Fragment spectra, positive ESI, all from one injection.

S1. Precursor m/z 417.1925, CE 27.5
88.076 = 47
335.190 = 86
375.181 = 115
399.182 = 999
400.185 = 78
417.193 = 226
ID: Losses from the precursor: H2O to 399.182, C2H2O to 375.181. Tentative formulas, best first: C24H25N4O3+ 0.52. The first would be C24H24N4O3 as [M+H]+. Assuming C24H25N4O3+: fragments: 399.182 C24H23N4O2+, 375.181 C22H23N4O2+, 88.076 C4H10NO+. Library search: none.

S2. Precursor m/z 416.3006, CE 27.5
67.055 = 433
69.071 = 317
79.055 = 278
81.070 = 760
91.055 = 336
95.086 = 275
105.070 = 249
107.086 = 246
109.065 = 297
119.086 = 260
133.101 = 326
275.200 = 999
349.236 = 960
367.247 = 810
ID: Ion formula probably C22H42NO6+. (p = 0.61).
Peak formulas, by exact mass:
- 67.055 C5H7+
- 69.071 C5H9+
- 79.055 C6H7+
- 81.070 C6H9+
- 91.055 C7H7+
- 95.086 C7H11+
- 105.070 C8H9+
- 107.086 C8H11+
- 109.065 C7H9O+
- 119.086 C9H11+
- 133.101 C10H13+

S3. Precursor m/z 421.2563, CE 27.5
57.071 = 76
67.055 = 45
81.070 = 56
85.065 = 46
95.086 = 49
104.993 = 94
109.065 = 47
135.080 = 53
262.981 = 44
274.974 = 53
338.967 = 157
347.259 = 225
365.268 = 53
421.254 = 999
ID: Fragments with one fitting formula: 135.080 C9H11O+, 109.065 C7H9O+, 95.086 C7H11+, 85.065 C5H9O+, 81.070 C6H9+, 67.055 C5H7+. Formula: undetermined. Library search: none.

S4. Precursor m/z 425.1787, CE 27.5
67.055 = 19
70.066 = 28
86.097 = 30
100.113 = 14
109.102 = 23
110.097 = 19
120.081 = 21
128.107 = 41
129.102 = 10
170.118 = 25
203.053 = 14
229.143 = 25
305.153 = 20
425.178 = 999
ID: Fragments with one fitting formula: 170.118 C9H16NO2+, 129.102 C6H13N2O+, 128.107 C7H14NO+, 120.081 C8H10N+, 110.097 C7H12N+, 109.102 C8H13+, 100.113 C6H14N+. Formula: undetermined. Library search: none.

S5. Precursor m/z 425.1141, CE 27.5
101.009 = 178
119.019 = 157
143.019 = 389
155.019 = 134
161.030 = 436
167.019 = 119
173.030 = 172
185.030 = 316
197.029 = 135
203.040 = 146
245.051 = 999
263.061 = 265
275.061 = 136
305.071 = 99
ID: Losses from the precursor: C6H10O5 to 263.061, C6H12O6 to 245.051, C12H20O10 to 101.009. Tentative formulas, best first: C20H22N2NaO5S+ 0.14. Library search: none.

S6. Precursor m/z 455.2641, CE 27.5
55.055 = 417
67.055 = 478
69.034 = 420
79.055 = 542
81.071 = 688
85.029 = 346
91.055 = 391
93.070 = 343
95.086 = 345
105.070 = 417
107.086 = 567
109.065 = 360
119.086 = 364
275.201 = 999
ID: Ion formula probably C24H39O8+. (p = 0.78).
Peak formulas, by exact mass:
- 55.055 C4H7+
- 67.055 C5H7+
- 69.034 C4H5O+
- 79.055 C6H7+
- 81.071 C6H9+
- 85.029 C4H5O2+
- 91.055 C7H7+
- 93.070 C7H9+
- 95.086 C7H11+
- 105.070 C8H9+
- 107.086 C8H11+
- 109.065 C7H9O+
- 119.086 C9H11+
- 275.201 C18H27O2+

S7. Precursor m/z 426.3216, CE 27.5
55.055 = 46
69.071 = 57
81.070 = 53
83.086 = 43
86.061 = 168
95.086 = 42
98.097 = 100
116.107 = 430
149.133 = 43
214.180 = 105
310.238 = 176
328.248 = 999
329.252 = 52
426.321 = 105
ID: Ion formula probably C24H44NO5+. (p = 0.63).
Peak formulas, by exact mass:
- 55.055 C4H7+
- 69.071 C5H9+
- 81.070 C6H9+
- 83.086 C6H11+
- 86.061 C4H8NO+
- 95.086 C7H11+
- 98.097 C6H12N+
- 116.107 C6H14NO+
- 149.133 C11H17+
- 214.180 C12H24NO2+
- 310.238 C18H32NO3+
- 328.248 C18H34NO4+
- 426.321 C24H44NO5+ (precursor)

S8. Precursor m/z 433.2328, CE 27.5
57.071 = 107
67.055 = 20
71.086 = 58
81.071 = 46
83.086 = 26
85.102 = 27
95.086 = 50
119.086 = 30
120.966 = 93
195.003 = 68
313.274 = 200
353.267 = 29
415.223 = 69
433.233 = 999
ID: Ion formula C19H39NaO7P+; adduct and structure open. Likely class: Glycerophospholipids. (p = 1.00).
Peak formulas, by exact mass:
- 57.071 C4H9+
- 67.055 C5H7+
- 71.086 C5H11+
- 81.071 C6H9+
- 83.086 C6H11+
- 85.102 C6H13+
- 95.086 C7H11+
- 119.086 C9H11+
- 195.003 C3H9NaO6P+
- 353.267 C19H38NaO4+
- 415.223 C19H37NaO6P+
- 433.233 C19H39NaO7P+ (precursor)

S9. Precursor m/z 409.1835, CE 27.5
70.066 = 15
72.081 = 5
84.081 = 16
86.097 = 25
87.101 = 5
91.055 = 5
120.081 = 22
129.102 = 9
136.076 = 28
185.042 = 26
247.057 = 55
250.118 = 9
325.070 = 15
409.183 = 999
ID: Fragments with one fitting formula: 136.076 C8H10NO+, 120.081 C8H10N+, 86.097 C5H12N+, 84.081 C5H10N+, 72.081 C4H10N+. Formula: undetermined. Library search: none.

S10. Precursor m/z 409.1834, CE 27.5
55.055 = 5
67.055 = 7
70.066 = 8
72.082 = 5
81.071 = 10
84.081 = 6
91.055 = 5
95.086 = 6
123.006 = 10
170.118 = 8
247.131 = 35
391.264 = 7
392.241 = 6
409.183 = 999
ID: Losses from the precursor: C6H10O5 to 247.131. Fragments with one fitting formula: 170.118 C9H16NO2+, 95.086 C7H11+, 91.055 C7H7+, 84.081 C5H10N+, 81.071 C6H9+. Formula: undetermined. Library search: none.

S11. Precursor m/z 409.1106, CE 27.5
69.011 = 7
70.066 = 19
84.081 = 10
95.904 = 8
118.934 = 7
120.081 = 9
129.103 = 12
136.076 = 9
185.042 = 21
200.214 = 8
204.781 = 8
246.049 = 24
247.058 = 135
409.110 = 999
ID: Losses from the precursor: C6H10O5 to 247.058. Fragments with one fitting formula: 136.076 C8H10NO+, 129.103 C6H13N2O+, 120.081 C8H10N+, 84.081 C5H10N+, 70.066 C4H8N+. Tentative formulas, best first: C15H17N6O8+ 0.43. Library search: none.

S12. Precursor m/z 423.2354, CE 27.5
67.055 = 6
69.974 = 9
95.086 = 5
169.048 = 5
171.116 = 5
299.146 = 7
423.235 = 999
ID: Ion formula probably C21H36NaO7+. (p = 0.58).
Peak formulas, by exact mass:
- 67.055 C5H7+
- 95.086 C7H11+
- 169.048 C6H10NaO4+
- 171.116 C13H15+
- 423.235 C21H36NaO7+ (precursor)

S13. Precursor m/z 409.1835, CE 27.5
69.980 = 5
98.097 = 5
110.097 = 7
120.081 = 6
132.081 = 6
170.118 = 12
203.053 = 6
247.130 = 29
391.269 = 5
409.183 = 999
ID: Losses from the precursor: C6H10O5 to 247.130. Fragments with one fitting formula: 170.118 C9H16NO2+, 132.081 C9H10N+, 120.081 C8H10N+, 110.097 C7H12N+, 98.097 C6H12N+. Formula: undetermined. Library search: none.

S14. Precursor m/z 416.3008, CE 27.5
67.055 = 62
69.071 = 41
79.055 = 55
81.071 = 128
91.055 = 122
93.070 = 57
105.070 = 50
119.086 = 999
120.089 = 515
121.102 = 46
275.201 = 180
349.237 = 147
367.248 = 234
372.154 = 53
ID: Ion C22H42NO6+, likely [M+NH4]+ of C22H38O6; structure open. (p = 0.78).
Peak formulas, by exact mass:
- 67.055 C5H7+
- 69.071 C5H9+
- 79.055 C6H7+
- 81.071 C6H9+
- 91.055 C7H7+
- 93.070 C7H9+
- 105.070 C8H9+
- 119.086 C9H11+
- 121.102 C9H13+
- 349.237 C21H33O4+
- 367.248 C21H35O5+

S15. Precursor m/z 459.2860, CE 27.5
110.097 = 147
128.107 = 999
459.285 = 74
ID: Fragments with one fitting formula: 128.107 C7H14NO+, 110.097 C7H12N+. Tentative formulas, best first: C26H39N2O5+ 0.44. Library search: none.

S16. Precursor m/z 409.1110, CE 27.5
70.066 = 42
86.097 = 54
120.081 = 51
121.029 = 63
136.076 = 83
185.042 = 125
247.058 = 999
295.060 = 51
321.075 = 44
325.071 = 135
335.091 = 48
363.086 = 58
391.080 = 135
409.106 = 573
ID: Losses from the precursor: C6H10O5 to 247.058. Fragments with one fitting formula: 136.076 C8H10NO+, 120.081 C8H10N+. Formula: undetermined. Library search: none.

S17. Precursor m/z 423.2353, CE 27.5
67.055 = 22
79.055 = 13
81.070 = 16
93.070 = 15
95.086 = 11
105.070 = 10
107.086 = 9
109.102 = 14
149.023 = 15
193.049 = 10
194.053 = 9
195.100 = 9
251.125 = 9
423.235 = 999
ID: Fragments with one fitting formula: 109.102 C8H13+, 105.070 C8H9+, 95.086 C7H11+, 93.070 C7H9+, 81.070 C6H9+, 79.055 C6H7+. Formula: undetermined. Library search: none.

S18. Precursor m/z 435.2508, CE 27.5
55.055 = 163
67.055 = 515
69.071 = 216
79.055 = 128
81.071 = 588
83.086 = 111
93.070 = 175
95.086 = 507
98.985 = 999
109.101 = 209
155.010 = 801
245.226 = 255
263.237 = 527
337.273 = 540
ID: Tentatively the lipid LPA 18:2 (C21H39O7P, [M+H]+). (p = 0.51).
Peak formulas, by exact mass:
- 55.055 C4H7+
- 67.055 C5H7+
- 69.071 C5H9+
- 79.055 C6H7+
- 81.071 C6H9+
- 83.086 C6H11+
- 93.070 C7H9+
- 95.086 C7H11+
- 98.985 H4O4P+
- 109.101 C8H13+
- 155.010 C3H8O5P+
- 245.226 C18H29+
- 263.237 C18H31O+
- 337.273 C21H37O3+

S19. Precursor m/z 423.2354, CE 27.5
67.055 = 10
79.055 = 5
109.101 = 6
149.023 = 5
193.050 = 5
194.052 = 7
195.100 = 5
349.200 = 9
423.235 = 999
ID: Ion formula probably C21H36NaO7+. (p = 0.74).
Peak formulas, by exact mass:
- 67.055 C5H7+
- 79.055 C6H7+
- 109.101 C8H13+
- 149.023 C8H5O3+
- 193.050 C10H9O4+
- 195.100 C9H16NaO3+
- 349.200 C18H30NaO5+
- 423.235 C21H36NaO7+ (precursor)

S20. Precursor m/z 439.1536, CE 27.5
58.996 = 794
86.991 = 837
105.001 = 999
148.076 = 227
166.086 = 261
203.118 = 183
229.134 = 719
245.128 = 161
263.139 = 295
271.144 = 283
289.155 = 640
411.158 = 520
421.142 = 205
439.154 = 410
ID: Losses from the precursor: CO to 411.158. Formula: undetermined. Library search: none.

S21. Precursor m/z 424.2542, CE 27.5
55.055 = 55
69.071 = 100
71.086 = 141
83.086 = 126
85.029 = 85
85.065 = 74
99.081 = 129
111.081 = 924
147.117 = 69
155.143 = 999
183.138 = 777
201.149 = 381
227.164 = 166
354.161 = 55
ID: Ion C19H38NO9+, likely [M+NH4]+ of C19H34O9; structure open. (p = 0.87).
Peak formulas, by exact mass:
- 55.055 C4H7+
- 69.071 C5H9+
- 71.086 C5H11+
- 83.086 C6H11+
- 85.029 C4H5O2+
- 85.065 C5H9O+
- 99.081 C6H11O+
- 111.081 C7H11O+
- 147.117 C11H15+
- 155.143 C10H19O+
- 183.138 C11H19O2+
- 201.149 C11H21O3+
- 227.164 C13H23O3+

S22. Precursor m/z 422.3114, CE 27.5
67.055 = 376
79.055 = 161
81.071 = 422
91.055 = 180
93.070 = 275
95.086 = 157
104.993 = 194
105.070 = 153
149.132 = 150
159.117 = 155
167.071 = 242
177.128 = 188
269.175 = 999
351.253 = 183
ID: Ion formula C21H44NO7+; adduct and structure open. (p = 0.97).
Peak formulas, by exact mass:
- 67.055 C5H7+
- 79.055 C6H7+
- 81.071 C6H9+
- 91.055 C7H7+
- 93.070 C7H9+
- 95.086 C7H11+
- 105.070 C8H9+
- 149.132 C11H17+
- 159.117 C12H15+
- 167.071 C9H11O3+
- 177.128 C12H17O+
- 351.253 C21H35O4+

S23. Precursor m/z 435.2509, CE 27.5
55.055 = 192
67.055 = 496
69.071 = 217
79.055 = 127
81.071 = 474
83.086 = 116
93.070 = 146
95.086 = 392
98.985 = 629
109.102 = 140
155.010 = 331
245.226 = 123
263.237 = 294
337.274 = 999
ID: Tentatively the lipid LPA 18:2 (C21H39O7P, [M+H]+). (p = 0.51).
Peak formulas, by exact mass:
- 55.055 C4H7+
- 67.055 C5H7+
- 69.071 C5H9+
- 79.055 C6H7+
- 81.071 C6H9+
- 83.086 C6H11+
- 93.070 C7H9+
- 95.086 C7H11+
- 98.985 H4O4P+
- 109.102 C8H13+
- 155.010 C3H8O5P+
- 245.226 C18H29+
- 263.237 C18H31O+
- 337.274 C21H37O3+

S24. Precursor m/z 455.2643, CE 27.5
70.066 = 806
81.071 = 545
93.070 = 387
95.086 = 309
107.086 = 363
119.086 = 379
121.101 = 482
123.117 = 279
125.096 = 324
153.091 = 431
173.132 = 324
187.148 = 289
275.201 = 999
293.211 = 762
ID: Losses from the precursor: C6H10O5 to 293.211, C6H12O6 to 275.201. Fragments with one fitting formula: 173.132 C13H17+, 153.091 C9H13O2+, 125.096 C8H13O+, 123.117 C9H15+, 121.101 C9H13+, 119.086 C9H11+, 107.086 C8H11+, 93.070 C7H9+. Formula: undetermined. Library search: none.

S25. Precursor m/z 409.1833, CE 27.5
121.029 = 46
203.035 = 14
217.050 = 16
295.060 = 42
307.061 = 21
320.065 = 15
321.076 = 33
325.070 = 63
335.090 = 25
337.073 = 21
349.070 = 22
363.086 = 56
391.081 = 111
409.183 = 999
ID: Ion formula probably C19H30NaO8+.

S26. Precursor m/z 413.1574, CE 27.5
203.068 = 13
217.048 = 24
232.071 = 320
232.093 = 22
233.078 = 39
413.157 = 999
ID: Formula: undetermined. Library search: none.

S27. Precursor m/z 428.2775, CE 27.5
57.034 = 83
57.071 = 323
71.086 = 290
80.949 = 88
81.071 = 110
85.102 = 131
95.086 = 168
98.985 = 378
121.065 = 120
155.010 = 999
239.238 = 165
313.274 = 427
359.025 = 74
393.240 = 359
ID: Likely the lipid LPA 16:0 (C19H39O7P, [M+NH4]+). (p = 0.77).
Peak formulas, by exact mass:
- 57.034 C3H5O+
- 57.071 C4H9+
- 71.086 C5H11+
- 81.071 C6H9+
- 85.102 C6H13+
- 95.086 C7H11+
- 98.985 H4O4P+
- 121.065 C8H9O+
- 155.010 C3H8O5P+
- 239.238 C16H31O+
- 393.240 C19H38O6P+

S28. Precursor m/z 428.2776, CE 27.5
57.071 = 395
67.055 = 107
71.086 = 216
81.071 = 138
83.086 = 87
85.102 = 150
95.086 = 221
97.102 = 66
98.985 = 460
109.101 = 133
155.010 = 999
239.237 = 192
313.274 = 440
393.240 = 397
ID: Likely the lipid LPA 16:0 (C19H39O7P, [M+NH4]+). (p = 0.77).
Peak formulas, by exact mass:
- 57.071 C4H9+
- 67.055 C5H7+
- 71.086 C5H11+
- 81.071 C6H9+
- 83.086 C6H11+
- 85.102 C6H13+
- 95.086 C7H11+
- 97.102 C7H13+
- 98.985 H4O4P+
- 109.101 C8H13+
- 155.010 C3H8O5P+
- 239.237 C16H31O+
- 393.240 C19H38O6P+

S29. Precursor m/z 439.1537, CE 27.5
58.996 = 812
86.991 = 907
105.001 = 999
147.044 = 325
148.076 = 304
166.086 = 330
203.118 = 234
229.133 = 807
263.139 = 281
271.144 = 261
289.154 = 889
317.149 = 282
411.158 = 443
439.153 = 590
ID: Tentative formulas, best first: C20H27N2O7S+ 0.85. The first would be C20H26N2O7S as [M+H]+. Assuming C20H27N2O7S+: peaks explained: 411.158 C19H27N2O6S+, 317.149 C17H21N2O4+, 289.154 C16H21N2O3+, 271.144 C16H19N2O2+, 263.139 C14H19N2O3+, 229.133 C14H17N2O+, 203.118 C12H15N2O+, 166.086 C9H12NO2+, 148.076 C9H10NO+, 147.044 C9H7O2+, 105.001 C3H5O2S+, 86.991 C3H3OS+, 58.996 C2H3S+. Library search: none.

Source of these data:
Study organism: Pinellia ternata
Acquired on: Q Exactive
Data set: Reference metabolome of Pinellia ternata, several tissues, redundant spectra removed
